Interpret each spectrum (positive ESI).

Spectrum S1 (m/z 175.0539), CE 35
60.056 416
70.066 999 C4H8N+ (loss of C2H3NO2S)
114.055 291 C5H8NO2+ (loss of CH3NS)
116.071 617 C5H10NO2+ (loss of CHNS)
129.048 163 C5H9N2S+ (loss of CH2O2)
130.098 280
147.022 275 C4H7N2O2S+ (loss of C2H4)
158.027 424 C6H8NO2S+ (loss of NH3)
158.093 179
159.077 229
Result: Likely formula C6H10N2O2S ([M+H]+, ion C6H11N2O2S+). Class: Carboxylic acids and derivatives. The spectrum may be mixed. Retention 678 s.

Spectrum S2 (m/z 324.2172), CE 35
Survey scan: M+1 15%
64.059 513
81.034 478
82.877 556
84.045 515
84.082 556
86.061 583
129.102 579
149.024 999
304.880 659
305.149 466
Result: Best ion formula, uncertain: C18H30NO4+. Much of the strong signal is not assigned to this ion. Retention 678 s.

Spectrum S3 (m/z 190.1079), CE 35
84.081 999 C5H10N+ (loss of C3H6O4)
98.061 131 C5H8NO+ (loss of C3H8O3)
116.071 318 C5H10NO2+ (loss of C3H6O2)
128.071 125 C6H10NO2+ (loss of C2H6O2)
129.103 323
130.050 62 C5H8NO3+ (loss of C3H8O)
130.087 602 C6H12NO2+ (loss of C2H4O2)
147.113 326
173.092 791
190.108 120 C8H16NO4+ precursor
Result: Best ion formula, uncertain: C8H16NO4+. The spectrum may be mixed. Retention 678 s.

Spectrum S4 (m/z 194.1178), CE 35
71.074 87
72.082 999 C4H10N+ (loss of C7H6O2)
123.011 533
135.044 253 C8H7O2+ (loss of C3H9N)
147.081 83 C10H11O+ (loss of CH5NO)
148.039 90
163.039 80
176.962 209
177.139 148
194.118 404 C11H16NO2+ precursor
Result: Best ion formula, uncertain: C11H16NO2+. The call may need more than this one scan. The spectrum may be mixed. Retention 679 s.

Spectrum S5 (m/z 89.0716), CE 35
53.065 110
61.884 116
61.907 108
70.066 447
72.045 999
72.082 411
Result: Likely formula C3H8N2O ([M+H]+, ion C3H9N2O+). The spectrum may be mixed. Retention 683 s.

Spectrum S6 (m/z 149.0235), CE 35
58.066 42
79.953 34
84.045 38
112.113 35
121.029 213 C7H5O2+ (loss of CO)
121.040 62
149.024 999 C8H5O3+ precursor
Result: Best ion formula, uncertain: C8H5O3+. Possibly formed in the source. Retention 688 s.

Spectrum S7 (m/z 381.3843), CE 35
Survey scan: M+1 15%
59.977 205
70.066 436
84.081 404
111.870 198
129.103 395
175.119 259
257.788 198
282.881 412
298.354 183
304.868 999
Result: By mass alone: 129.103 C6H13N2O+, 84.081 C5H10N+, 70.066 C4H8N+. Commonly read as 84.081 (lysine or pipecolate immonium), 70.066 (proline immonium), though other structures fit. No formula scored well. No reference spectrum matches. Retention 691 s.

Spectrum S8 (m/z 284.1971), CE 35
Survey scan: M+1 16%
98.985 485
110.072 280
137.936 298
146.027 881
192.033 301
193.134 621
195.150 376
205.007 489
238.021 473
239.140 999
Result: Mass differences fit C2H7N to 239.140, C3H9NO2 to 193.134. By mass alone: 110.072 C5H8N3+. Commonly read as 110.072 (histidine immonium), though other structures fit. No formula scored well. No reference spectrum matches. Retention 691 s.

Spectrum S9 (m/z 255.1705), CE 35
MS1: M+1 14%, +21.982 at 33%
95.061 35 C5H7N2+ (loss of C8H16O3)
109.077 75 C6H9N2+ (loss of C7H14O3)
149.071 49
165.139 273 C10H17N2+ (loss of C3H6O3)
167.082 32 C8H11N2O2+ (loss of C5H12O)
185.093 55 C8H13N2O3+ (loss of C5H10)
193.134 18 C11H17N2O+ (loss of C2H6O2)
236.929 168
237.160 23 C13H21N2O2+ (loss of H2O)
255.171 999 C13H23N2O3+ precursor
Result: Best ion formula, uncertain: C13H23N2O3+. Retention 699 s.

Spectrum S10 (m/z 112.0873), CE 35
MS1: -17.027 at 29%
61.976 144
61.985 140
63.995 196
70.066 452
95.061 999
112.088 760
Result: Mass differences fit NH3 to 95.061. Tentative formulas, best first: C5H10N3+ 0.74. Under C5H10N3+: assigned ions: 95.061 C5H7N2+, 70.066 C4H8N+. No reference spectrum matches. Retention 709 s.

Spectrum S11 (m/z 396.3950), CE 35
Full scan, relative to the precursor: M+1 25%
59.061 999 C2H7N2+
84.081 41 C5H10N+
304.874 128
331.119 40
Result: Best ion formula, uncertain: C24H50N3O+. Another ion of the same compound would help confirm this. Retention 726 s.

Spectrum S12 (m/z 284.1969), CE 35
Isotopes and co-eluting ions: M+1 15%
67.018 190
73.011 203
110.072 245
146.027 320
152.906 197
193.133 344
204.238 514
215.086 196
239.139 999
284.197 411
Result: Best ion formula, uncertain: C14H26N3O3+. A better scan would help confirm this. Retention 733 s.

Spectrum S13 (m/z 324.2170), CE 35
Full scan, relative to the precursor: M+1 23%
69.989 381
70.042 388
70.066 697
84.081 705
137.856 362
149.024 907 C8H5O3+ (loss of C10H25NO)
245.104 444
304.877 999
Result: Best ion formula, uncertain: C18H30NO4+. Retention 733 s.

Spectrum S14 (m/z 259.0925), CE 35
70.066 58 C4H8N+ (loss of C6H7NO6)
84.045 999 C4H6NO+ (loss of C6H9NO5)
102.055 100 C4H8NO2+ (loss of C6H7NO4)
129.018 79 C5H5O4+ (loss of C5H10N2O2)
130.050 438 C5H8NO3+ (loss of C5H7NO3)
148.061 270 C5H10NO4+ (loss of C5H5NO2)
167.082 64 C8H11N2O2+ (loss of C2H4O4)
195.113 138
241.082 146 C10H13N2O5+ (loss of H2O)
243.116 83
Result: [M+H-H2O]+ of C10H16N2O7; a weak lead is Glu-glu, NC(CCC(=O)O)C(=O)NC(CCC(=O)O)C(=O)O or something close to it. Retention 734 s.
Candidates, with the chance of each: 0.52 Glu-glu, NC(CCC(=O)O)C(=O)NC(CCC(=O)O)C(=O)O as [M+H-H2O]+; 0.17 PyroGlu-Glu, O=C(O)CCC(NC(=O)C1CCC(=O)N1)C(=O)O as [M+H]+; 0.08 .gamma.-Glutamyl-L-glutamic Acid, NC(CCC(=O)NC(CCC(=O)O)C(=O)O)C(=O)O as [M+H-H2O]+; 0.23 none of these

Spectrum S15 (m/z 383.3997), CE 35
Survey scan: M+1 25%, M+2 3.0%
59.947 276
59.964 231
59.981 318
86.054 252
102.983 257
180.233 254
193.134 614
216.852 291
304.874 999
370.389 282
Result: Best ion formula, uncertain: C24H51N2O+. Another ion of the same compound would help confirm this. Much of the strong signal is not assigned to this ion. Retention 734 s.

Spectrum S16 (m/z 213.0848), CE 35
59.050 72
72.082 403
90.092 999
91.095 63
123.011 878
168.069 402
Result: By mass alone: 90.092 C4H12NO+, 72.082 C4H10N+. No formula scored well. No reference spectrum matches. The spectrum may be mixed. Retention 734 s.

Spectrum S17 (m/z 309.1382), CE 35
84.081 999 C5H10N+
122.072 362 C6H8N3+ (loss of C8H13NO2S)
128.071 418 C6H10NO2+ (loss of C8H11N3S)
147.113 226 C6H15N2O2+ (loss of C8H6N2S)
170.064 667 C8H12NOS+ (loss of C6H9N3O)
188.074 722 C8H14NO2S+ (loss of C6H7N3)
225.124 244
273.144 321
274.129 225
291.155 246
Result: [M]+ of C14H21N4O2S; best candidate, uncertain: Cc1ncc(C[n+]2c(CCO)sc(CCO)c2C)c(N)n1. Class: Diazines. The spectrum may be mixed. Retention 735 s.
Candidates for C14H21N4O2S [M]+, with the chance of each: 0.52 Cc1ncc(C[n+]2c(CCO)sc(CCO)c2C)c(N)n1; 0.06 Cc1ncc(C[n+]2c(C(C)O)sc(CCO)c2C)c(N)n1; 0.42 none of these

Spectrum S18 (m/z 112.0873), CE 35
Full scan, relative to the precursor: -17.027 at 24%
61.908 104
61.946 109
67.040 106
70.066 295 C4H8N+ (loss of CH2N2)
71.905 107
91.067 127
95.061 999 C5H7N2+ (loss of NH3)
96.081 133
112.087 868 C5H10N3+ precursor
Result: Best ion formula, uncertain: C5H10N3+. Another ion of the same compound would help confirm this. Retention 736 s.

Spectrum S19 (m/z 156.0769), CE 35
95.061 62 C5H7N2+ (loss of CH3NO2)
110.072 999 C5H8N3+ histidine immonium
156.077 203 C6H10N3O2+ precursor
Result: [M+H]+ of C6H9N3O2, probably histidine, NC(Cc1c[nH]cn1)C(=O)O. Class: Carboxylic acids and derivatives. Retention 737 s.
Candidates for C6H9N3O2 [M+H]+, with the chance of each: 0.89 histidine, NC(Cc1c[nH]cn1)C(=O)O; 0.11 none of these

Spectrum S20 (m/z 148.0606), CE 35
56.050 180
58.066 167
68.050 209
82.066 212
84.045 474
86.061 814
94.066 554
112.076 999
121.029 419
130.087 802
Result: Composition C5H10NO4+; not identified further. Possibly formed in the source. The spectrum may be mixed. Retention 739 s.

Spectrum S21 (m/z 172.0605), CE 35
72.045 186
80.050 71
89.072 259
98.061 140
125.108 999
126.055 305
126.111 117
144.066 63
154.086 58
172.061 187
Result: Best ion formula, uncertain: C7H10NO4+. The spectrum may be mixed. Retention 740 s.

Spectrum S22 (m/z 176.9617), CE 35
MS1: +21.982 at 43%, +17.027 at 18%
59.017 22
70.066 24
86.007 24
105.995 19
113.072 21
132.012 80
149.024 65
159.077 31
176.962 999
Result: No formula scored well. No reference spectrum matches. Retention 744 s.

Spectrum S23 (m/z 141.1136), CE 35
85.077 488 C4H9N2+ (loss of C2H4N2)
98.072 447 C4H8N3+ (loss of C2H5N)
112.088 448 C5H10N3+ (loss of CH3N)
117.127 315
131.857 301
141.114 999 C6H13N4+ precursor
Result: [M+H]+ of C6H12N4; a weak lead is Methenamine, C1N2CN3CN1CN(C2)C3 or something close to it. The spectrum may be mixed. Retention 748 s.
Candidates for C6H12N4 [M+H]+, with the chance of each: 0.48 Methenamine, C1N2CN3CN1CN(C2)C3; 0.36 1,3,5,7-tetrazatricyclo[5.1.1.13,5]decane, C1N2CN1CN1CN(C1)C2; 0.04 1,3,5-triazatricyclo[3.3.1.03,7]nonan-7-amine, NC12CN3CN(CN1C3)C2; 0.12 none of these

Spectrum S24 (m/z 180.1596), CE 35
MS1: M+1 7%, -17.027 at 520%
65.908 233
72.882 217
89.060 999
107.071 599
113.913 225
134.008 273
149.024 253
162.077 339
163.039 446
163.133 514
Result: Composition C8H22NO3+; not identified further. Retention 749 s.

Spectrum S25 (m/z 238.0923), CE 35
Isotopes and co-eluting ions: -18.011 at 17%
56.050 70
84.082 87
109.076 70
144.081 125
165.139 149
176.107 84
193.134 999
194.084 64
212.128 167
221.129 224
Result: By mass alone: 109.076 C6H9N2+, 84.082 C5H10N+. No formula scored well. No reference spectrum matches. Retention 760 s.

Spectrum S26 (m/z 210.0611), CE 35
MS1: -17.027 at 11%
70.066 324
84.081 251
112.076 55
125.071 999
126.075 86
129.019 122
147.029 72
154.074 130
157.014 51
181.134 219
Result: Composition C6H12NO7+; not identified further. A better scan would help confirm this. Retention 761 s.

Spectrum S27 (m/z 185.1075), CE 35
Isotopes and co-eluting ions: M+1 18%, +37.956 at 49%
72.886 42
105.070 999 C8H9+ (loss of C4H4N2)
106.073 43
185.108 94 C12H13N2+ precursor
Result: Likely formula C12H12N2 ([M+H]+, ion C12H13N2+). Retention 774 s.

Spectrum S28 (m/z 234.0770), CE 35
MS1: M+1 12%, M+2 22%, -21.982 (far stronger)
52.015 73
112.074 192 C4H11NNaO+ (loss of C3H6O3S)
128.071 144 C6H10NO2+ (loss of CH7NaO2S)
141.823 72
144.993 999 C3H6NaO3S+ (loss of C4H11NO)
157.868 66
179.097 67
197.926 69
216.145 70
234.077 967 C7H17NNaO4S+ precursor
Result: Best ion formula, uncertain: C7H17NNaO4S+. Class: Organic sulfonic acids and derivatives. Retention 784 s.
Candidates for C7H17NO4S [M+Na]+, with the chance of each: 0.20 C[N+](C)(CCO)CCCS(=O)(=O)[O-]; 0.80 none of these

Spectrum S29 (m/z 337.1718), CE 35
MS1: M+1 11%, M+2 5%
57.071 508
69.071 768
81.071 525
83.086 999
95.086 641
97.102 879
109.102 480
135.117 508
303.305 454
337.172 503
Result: Tentative formulas, best first: C12H25N4O7+ 0.61. Top candidate: [M+H]+ of C12H24N4O7. Under C12H25N4O7+: peaks explained: 135.117 C10H15+, 109.102 C8H13+, 97.102 C7H13+, 95.086 C7H11+, 83.086 C6H11+, 81.071 C6H9+, 69.071 C5H9+, 57.071 C4H9+. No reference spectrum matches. Retention 785 s.

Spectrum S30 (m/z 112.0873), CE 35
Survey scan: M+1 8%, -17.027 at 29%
56.985 98
63.988 125
64.025 96
66.892 116
70.066 223 C4H8N+ (loss of CH2N2)
73.052 100
78.967 89
95.061 999 C5H7N2+ (loss of NH3)
112.087 461 C5H10N3+ precursor
Result: Likely formula C5H9N3 ([M+H]+, ion C5H10N3+). Retention 785 s.
Candidates for C5H9N3 [M+H]+, with the chance of each: 0.21 Betazole, NCCc1ccn[nH]1; 0.79 none of these

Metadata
Sample origin: Bacteroides thetaiotaomicron
Acquired on: Thermo Q-Exactive HF
Study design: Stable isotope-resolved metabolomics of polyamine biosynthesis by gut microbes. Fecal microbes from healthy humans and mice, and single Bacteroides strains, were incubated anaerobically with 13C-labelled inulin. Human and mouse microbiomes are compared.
Material: microbial cells
Treatment: 13C-labelled inulin tracer
Strain: ATCC 29148
Time: 24 h
Method: HILIC-HRMS
Dataset: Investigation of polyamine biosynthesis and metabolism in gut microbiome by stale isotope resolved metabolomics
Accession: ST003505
